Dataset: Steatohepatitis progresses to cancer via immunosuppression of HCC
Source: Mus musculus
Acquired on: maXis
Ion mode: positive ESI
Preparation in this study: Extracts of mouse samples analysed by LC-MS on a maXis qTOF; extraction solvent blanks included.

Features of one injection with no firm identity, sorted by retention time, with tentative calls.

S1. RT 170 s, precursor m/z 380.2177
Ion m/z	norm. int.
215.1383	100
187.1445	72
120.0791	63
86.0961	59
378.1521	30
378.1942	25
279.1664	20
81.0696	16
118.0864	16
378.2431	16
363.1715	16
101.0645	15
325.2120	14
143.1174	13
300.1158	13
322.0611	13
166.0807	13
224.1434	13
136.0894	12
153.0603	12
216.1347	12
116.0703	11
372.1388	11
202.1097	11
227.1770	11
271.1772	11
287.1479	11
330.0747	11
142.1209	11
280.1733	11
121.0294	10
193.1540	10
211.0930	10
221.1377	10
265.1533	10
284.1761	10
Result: Small ions: 118.0864 C5H12NO2+, 86.0961 C5H12N+, 81.0696 C6H9+.

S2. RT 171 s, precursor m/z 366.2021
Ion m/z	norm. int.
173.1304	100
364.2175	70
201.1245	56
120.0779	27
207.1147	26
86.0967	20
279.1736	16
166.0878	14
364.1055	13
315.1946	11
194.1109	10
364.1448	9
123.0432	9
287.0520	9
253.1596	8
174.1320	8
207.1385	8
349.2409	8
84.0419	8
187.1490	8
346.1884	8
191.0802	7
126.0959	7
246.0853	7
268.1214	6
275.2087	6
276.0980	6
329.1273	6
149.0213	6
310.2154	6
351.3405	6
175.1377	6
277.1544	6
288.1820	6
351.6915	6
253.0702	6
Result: Ion C18H28N3O5+, likely [M+H]+ of C18H27N3O5; structure open.

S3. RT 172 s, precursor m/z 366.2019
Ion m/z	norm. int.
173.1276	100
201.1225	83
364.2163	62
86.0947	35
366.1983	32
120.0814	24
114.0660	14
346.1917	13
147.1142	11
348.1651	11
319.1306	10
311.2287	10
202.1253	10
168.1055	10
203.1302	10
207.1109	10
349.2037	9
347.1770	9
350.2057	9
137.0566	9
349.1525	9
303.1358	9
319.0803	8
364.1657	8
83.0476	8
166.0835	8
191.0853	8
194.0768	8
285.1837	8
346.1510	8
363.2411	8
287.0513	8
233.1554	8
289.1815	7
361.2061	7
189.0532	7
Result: Ion C18H28N3O5+, likely [M+H]+ of C18H27N3O5; structure open. Estimated probability 0.78.
Chance of each structure for C18H27N3O5 [M+H]+: Ser-Leu-Phe, CC(C)CC(NC(=O)C(N)CO)C(=O)NC(Cc1ccccc1)C(=O)O: 15% | Ser-Ile-Phe, CCC(C)C(NC(=O)C(N)CO)C(=O)NC(Cc1ccccc1)C(=O)O: 13% | Leu-Ser-Phe, CC(C)CC(N)C(=O)NC(CO)C(=O)NC(Cc1ccccc1)C(=O)O: 12% | Thr-Val-Phe, CC(C)C(NC(=O)C(N)C(C)O)C(=O)NC(Cc1ccccc1)C(=O)O: 5% | CC(C)CC(NC(=O)C(O)CN)C(=O)NC(Cc1ccccc1)C(=O)O: 4% | none of these: 51%

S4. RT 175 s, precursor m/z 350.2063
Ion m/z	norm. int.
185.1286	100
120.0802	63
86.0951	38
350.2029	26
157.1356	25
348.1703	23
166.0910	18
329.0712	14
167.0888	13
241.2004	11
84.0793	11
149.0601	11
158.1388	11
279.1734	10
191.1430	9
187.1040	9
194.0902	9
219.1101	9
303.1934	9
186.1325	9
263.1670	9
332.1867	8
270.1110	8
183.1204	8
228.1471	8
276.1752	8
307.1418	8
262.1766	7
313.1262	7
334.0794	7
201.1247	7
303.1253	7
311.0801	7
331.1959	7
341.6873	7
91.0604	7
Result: Fragment formulas: 191.1430 C13H19O+, 185.1286 C9H17N2O2+, 149.0601 C9H9O2+, 120.0802 C8H10N+. Best ion formula, uncertain: C18H28N3O4+. Estimated probability 0.60.
Chance of each structure for C18H27N3O4 [M+H]+: Ala-Leu-Phe, CC(C)CC(NC(=O)C(C)N)C(=O)NC(Cc1ccccc1)C(=O)O: 15% | Leu-Ala-Phe, CC(C)CC(N)C(=O)NC(C)C(=O)NC(Cc1ccccc1)C(=O)O: 9% | Ile-Ala-Phe, CCC(C)C(N)C(=O)NC(C)C(=O)NC(Cc1ccccc1)C(=O)O: 7% | Ala-Ile-Phe, CCC(C)C(NC(=O)C(C)N)C(=O)NC(Cc1ccccc1)C(=O)O: 5% | none of these: 64%

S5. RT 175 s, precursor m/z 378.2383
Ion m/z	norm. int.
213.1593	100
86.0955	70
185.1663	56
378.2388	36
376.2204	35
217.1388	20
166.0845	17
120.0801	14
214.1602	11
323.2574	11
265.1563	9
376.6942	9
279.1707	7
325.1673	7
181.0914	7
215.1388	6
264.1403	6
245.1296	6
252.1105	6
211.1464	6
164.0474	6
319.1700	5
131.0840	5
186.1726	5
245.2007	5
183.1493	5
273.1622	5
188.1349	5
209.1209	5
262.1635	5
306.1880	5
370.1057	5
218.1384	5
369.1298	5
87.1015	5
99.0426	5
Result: Ion C20H32N3O4+, likely [M+H]+ of C20H31N3O4; structure open. A better scan would help confirm this. Estimated probability 0.76.
Chance of each structure for C20H31N3O4 [M+H]+: Leu-Val-Phe, CC(C)CC(N)C(=O)NC(C(=O)NC(Cc1ccccc1)C(=O)O)C(C)C: 5% | Val-Ile-Phe, CCC(C)C(NC(=O)C(N)C(C)C)C(=O)NC(Cc1ccccc1)C(=O)O: 5% | Ile-Val-Phe, CCC(C)C(N)C(=O)NC(C(=O)NC(Cc1ccccc1)C(=O)O)C(C)C: 4% | none of these: 86%

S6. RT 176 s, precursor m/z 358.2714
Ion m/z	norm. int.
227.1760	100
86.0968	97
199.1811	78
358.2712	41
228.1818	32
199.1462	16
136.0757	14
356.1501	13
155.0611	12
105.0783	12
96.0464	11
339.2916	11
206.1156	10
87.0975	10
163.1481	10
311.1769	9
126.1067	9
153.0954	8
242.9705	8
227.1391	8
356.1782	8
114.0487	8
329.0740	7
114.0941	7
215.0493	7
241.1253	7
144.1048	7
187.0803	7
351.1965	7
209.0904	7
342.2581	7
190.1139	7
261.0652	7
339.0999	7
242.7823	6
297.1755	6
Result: Composition C18H36N3O4+; not identified further. A better scan would help confirm this. Estimated probability 0.91.
Chance of each structure for C18H35N3O4 [M+H]+: Leu-leu-leu, CC(C)CC(N)C(=O)NC(CC(C)C)C(=O)NC(CC(C)C)C(=O)O: 15% | Ile-Ile-Ile, CCC(C)C(N)C(=O)NC(C(=O)NC(C(=O)O)C(C)CC)C(C)CC: 9% | Leu-Ile-Ile, CCC(C)C(NC(=O)C(NC(=O)C(N)CC(C)C)C(C)CC)C(=O)O: 5% | Leu-Leu-Ile, CCC(C)C(NC(=O)C(CC(C)C)NC(=O)C(N)CC(C)C)C(=O)O: 5% | Leu-Ile-Leu, CCC(C)C(NC(=O)C(N)CC(C)C)C(=O)NC(CC(C)C)C(=O)O: 4% | none of these: 62%

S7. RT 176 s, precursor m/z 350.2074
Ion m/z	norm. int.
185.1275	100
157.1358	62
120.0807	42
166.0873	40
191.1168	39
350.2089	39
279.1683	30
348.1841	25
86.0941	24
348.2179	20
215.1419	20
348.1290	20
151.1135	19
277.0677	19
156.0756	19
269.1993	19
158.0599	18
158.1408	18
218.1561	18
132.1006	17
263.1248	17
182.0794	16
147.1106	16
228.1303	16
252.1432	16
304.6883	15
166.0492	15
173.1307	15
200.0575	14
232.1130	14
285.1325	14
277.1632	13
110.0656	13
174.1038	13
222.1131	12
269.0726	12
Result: Peaks explained: 185.1275 C9H17N2O2+, 166.0492 C8H8NO3+, 158.0599 C10H8NO+, 120.0807 C8H10N+. Ion C18H28N3O4+, likely [M+H]+ of C18H27N3O4; structure open.

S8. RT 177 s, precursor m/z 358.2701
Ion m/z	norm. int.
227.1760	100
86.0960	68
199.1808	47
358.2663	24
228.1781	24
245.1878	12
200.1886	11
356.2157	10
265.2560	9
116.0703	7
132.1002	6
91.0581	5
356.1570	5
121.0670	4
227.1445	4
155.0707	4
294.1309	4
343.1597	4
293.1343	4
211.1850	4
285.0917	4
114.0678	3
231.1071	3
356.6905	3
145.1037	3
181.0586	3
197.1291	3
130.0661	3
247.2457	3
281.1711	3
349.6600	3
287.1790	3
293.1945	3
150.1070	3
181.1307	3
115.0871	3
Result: Ion C18H36N3O4+, likely [M+H]+ of C18H35N3O4; structure open. Estimated probability 0.95.
Chance of each structure for C18H35N3O4 [M+H]+: Leu-leu-leu, CC(C)CC(N)C(=O)NC(CC(C)C)C(=O)NC(CC(C)C)C(=O)O: 14% | Ile-Ile-Ile, CCC(C)C(N)C(=O)NC(C(=O)NC(C(=O)O)C(C)CC)C(C)CC: 4% | Ile-Leu-Leu, CCC(C)C(N)C(=O)NC(CC(C)C)C(=O)NC(CC(C)C)C(=O)O: 3% | Leu-Ile-Leu, CCC(C)C(NC(=O)C(N)CC(C)C)C(=O)NC(CC(C)C)C(=O)O: 3% | none of these: 76%
